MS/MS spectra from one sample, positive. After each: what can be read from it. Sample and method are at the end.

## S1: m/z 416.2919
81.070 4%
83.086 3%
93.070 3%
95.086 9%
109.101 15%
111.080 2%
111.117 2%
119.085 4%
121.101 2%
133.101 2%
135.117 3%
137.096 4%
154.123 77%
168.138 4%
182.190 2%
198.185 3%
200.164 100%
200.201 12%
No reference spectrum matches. Ranked ion formulas (unconfirmed): C22H43NO4P+ (score 0.39, explains 100%). Fragments with one fitting formula: 154.123 C9H16NO+, 109.101 C8H13+, 95.086 C7H11+. Eluted at 6.3 min.

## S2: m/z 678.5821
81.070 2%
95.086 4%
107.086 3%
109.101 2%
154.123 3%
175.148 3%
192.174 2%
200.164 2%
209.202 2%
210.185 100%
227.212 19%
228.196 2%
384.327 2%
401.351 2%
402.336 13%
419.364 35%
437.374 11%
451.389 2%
Tentatively the lipid Cer 45:8;O2 (C45H75NO3, [M+H]+). Confidence 0.68. Eluted at 6.3 min.

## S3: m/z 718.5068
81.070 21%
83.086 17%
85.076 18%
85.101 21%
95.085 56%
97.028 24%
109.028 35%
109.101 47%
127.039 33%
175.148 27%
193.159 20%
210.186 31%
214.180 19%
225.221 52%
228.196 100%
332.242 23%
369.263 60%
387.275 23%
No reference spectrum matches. Ranked ion formulas (unconfirmed): C42H72NO6S+ (score 0.09, explains 96%). Fragments with one fitting formula: 109.101 C8H13+, 109.028 C6H5O2+, 95.085 C7H11+. Eluted at 6.3 min.

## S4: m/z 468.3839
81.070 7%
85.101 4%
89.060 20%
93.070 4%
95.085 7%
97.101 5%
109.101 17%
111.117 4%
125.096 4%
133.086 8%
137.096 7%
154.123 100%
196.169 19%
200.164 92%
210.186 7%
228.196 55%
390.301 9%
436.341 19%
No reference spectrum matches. Ranked ion formulas (unconfirmed): C31H50NO2+ (score 0.86, explains 81%). Fragments with one fitting formula: 154.123 C9H16NO+, 109.101 C8H13+, 89.060 C4H9O2+. Eluted at 6.3 min.

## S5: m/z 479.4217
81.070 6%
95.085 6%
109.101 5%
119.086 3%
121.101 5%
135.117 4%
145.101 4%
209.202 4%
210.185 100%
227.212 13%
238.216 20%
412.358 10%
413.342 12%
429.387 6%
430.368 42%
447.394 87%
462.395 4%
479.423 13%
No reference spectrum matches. Ranked ion formulas (unconfirmed): C29H55N2O3+ (score 0.70, explains 86%). Fragments with one fitting formula: 121.101 C9H13+, 95.085 C7H11+, 81.070 C6H9+. Eluted at 6.3 min.

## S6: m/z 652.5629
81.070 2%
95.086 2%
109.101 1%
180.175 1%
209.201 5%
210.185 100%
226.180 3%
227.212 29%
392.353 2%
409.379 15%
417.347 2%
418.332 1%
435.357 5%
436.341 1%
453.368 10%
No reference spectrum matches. Ranked ion formulas (unconfirmed): C38H74N3O5+ (score 0.50, explains 93%). Eluted at 6.3 min.

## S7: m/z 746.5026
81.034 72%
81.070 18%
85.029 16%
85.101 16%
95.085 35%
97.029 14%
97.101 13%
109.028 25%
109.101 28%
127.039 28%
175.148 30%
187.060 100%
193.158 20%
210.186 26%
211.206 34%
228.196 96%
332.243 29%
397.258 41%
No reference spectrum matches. No confident formula. Fragments with one fitting formula: 127.039 C6H7O3+, 95.085 C7H11+, 81.034 C5H5O+. Eluted at 6.4 min.

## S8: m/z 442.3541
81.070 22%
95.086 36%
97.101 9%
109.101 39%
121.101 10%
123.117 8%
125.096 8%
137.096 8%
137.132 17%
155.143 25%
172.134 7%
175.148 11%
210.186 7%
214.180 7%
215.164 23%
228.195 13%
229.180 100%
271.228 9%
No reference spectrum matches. Ranked ion formulas (unconfirmed): C25H48NO5+ (score 0.52, explains 96%). Fragments with one fitting formula: 155.143 C10H19O+, 109.101 C8H13+, 95.086 C7H11+. Eluted at 6.4 min.

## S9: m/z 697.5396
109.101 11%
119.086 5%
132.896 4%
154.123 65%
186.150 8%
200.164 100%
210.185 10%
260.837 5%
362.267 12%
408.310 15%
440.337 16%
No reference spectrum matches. No confident formula. Fragments with one fitting formula: 154.123 C9H16NO+, 109.101 C8H13+. Eluted at 6.4 min.

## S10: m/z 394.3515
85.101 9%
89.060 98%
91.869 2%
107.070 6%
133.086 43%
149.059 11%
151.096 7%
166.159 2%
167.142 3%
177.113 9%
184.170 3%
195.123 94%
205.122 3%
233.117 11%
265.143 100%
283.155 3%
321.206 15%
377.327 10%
Ion C21H48NO5+, likely [M+NH4]+ of C21H44O5; structure open. Class: Organooxygen compounds. Confidence 0.98. Eluted at 6.4 min.
Possible structures for C21H44O5 [M+NH4]+ (probability): 0.27 2-[2-[2-(2-tridecoxyethoxy)ethoxy]ethoxy]ethanol, CCCCCCCCCCCCCOCCOCCOCCOCCO | 0.73 not listed

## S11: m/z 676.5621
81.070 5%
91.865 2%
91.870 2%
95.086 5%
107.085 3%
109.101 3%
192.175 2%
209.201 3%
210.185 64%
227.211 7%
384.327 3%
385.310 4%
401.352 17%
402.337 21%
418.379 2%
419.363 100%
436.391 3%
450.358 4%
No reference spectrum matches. Ranked ion formulas (unconfirmed): C40H74N3O5+ (score 0.52, explains 95%). Fragments with one fitting formula: 95.086 C7H11+. Eluted at 6.4 min.

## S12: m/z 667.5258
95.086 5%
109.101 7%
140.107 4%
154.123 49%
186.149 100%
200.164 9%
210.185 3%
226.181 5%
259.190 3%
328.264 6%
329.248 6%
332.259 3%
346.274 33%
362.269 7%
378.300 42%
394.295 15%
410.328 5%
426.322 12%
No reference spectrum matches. Ranked ion formulas (unconfirmed): C38H71N2O7+ (score 0.66, explains 100%). Fragments with one fitting formula: 154.123 C9H16NO+, 109.101 C8H13+, 95.086 C7H11+. Eluted at 6.4 min.

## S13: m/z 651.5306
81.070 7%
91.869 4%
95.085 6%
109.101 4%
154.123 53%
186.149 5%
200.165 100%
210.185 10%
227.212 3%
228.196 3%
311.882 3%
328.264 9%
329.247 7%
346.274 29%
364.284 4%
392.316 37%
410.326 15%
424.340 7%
Tentative composition C38H71N2O6+. Confidence 0.69. Eluted at 6.5 min.

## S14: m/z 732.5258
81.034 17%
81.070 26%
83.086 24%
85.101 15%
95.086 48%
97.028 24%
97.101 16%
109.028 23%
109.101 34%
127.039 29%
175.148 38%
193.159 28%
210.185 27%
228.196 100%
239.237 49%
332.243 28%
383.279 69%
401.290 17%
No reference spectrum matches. Ranked ion formulas (unconfirmed): C39H74NO11+ (score 0.77, explains 100%). Fragments with one fitting formula: 127.039 C6H7O3+, 109.101 C8H13+, 95.086 C7H11+. Eluted at 6.5 min.

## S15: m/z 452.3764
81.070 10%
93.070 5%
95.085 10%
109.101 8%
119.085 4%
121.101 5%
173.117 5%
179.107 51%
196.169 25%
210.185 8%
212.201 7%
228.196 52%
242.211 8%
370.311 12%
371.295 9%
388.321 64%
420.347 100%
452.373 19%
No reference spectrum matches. No confident formula. Fragments with one fitting formula: 109.101 C8H13+, 95.085 C7H11+, 81.070 C6H9+. Eluted at 6.5 min.

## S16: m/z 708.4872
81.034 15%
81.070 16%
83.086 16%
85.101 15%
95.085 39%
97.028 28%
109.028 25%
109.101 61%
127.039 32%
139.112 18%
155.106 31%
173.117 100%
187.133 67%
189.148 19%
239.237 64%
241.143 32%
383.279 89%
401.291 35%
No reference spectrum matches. Ranked ion formulas (unconfirmed): C36H70NO12+ (score 0.37, explains 100%). Fragments with one fitting formula: 173.117 C9H17O3+, 109.101 C8H13+, 95.085 C7H11+. Eluted at 6.5 min.

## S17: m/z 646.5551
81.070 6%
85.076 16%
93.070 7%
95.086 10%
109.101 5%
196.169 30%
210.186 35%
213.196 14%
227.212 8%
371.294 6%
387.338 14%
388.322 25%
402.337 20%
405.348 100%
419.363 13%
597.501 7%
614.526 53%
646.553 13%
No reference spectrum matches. No confident formula. Fragments with one fitting formula: 95.086 C7H11+, 93.070 C7H9+, 85.076 C4H9N2+. Eluted at 6.5 min.

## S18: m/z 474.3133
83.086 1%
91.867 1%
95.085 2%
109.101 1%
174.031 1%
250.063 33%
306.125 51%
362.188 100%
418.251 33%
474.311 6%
Tentative composition C28H45NO3P+. Class: Benzene and substituted derivatives. Confidence 0.72. Eluted at 6.5 min.
Possible structures for C28H44NO3P [M+H]+ (probability): 0.18 CC(C)(C)c1ccc(OP(N)(=O)Oc2ccc(C(C)(C)C)cc2C(C)(C)C)c(C(C)(C)C)c1 (in silico) | 0.82 not listed

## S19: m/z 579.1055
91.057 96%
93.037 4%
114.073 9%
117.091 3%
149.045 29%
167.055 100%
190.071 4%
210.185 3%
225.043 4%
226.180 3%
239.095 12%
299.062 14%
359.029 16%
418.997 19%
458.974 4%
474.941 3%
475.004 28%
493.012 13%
Likely siloxane background ion. Confidence 0.95. Eluted at 6.5 min.

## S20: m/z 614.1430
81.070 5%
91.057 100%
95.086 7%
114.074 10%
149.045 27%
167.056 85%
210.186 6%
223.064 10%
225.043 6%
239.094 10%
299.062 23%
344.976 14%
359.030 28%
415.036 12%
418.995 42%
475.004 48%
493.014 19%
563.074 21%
Likely siloxane background ion. Confidence 0.95. Eluted at 6.5 min.

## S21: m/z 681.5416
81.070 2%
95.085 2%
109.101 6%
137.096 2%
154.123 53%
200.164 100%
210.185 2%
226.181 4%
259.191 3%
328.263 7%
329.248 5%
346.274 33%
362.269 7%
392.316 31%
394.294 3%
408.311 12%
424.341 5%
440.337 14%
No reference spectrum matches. Ranked ion formulas (unconfirmed): C39H73N2O7+ (score 0.43, explains 100%). Fragments with one fitting formula: 154.123 C9H16NO+, 109.101 C8H13+. Eluted at 6.6 min.

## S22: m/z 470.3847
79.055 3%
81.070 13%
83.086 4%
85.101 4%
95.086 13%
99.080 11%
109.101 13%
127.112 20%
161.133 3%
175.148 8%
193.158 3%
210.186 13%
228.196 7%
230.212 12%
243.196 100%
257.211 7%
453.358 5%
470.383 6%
Tentative composition C27H52NO5+. Confidence 0.72. Eluted at 6.6 min.

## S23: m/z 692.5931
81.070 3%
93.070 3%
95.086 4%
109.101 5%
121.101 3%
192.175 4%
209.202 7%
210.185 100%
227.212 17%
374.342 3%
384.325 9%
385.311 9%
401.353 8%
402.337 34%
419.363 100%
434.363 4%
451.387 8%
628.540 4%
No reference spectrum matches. Ranked ion formulas (unconfirmed): C41H78N3O5+ (score 0.25, explains 84%). Eluted at 6.6 min.

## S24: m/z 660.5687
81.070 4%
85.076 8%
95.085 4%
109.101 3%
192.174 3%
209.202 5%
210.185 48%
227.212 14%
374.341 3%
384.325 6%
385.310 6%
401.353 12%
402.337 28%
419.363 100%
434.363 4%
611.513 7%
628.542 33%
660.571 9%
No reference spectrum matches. Ranked ion formulas (unconfirmed): C40H74N3O4+ (score 0.49, explains 100%). Losses from the precursor: CH4O to 628.542. Fragments with one fitting formula: 85.076 C4H9N2+. Eluted at 6.6 min.

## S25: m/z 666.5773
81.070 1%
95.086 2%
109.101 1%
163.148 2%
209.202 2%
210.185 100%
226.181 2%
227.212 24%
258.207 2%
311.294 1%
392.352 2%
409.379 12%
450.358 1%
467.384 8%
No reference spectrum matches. Ranked ion formulas (unconfirmed): C39H76N3O5+ (score 0.81, explains 100%). Eluted at 6.8 min.

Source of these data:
Source given for the study: environmental samples
Acquired on: Q Exactive
Extract: solid phase extraction (PPL), methanol
Material: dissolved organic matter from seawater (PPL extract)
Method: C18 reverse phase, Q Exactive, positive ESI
Dataset: Lab ETNP 2017 and 2018
Accession: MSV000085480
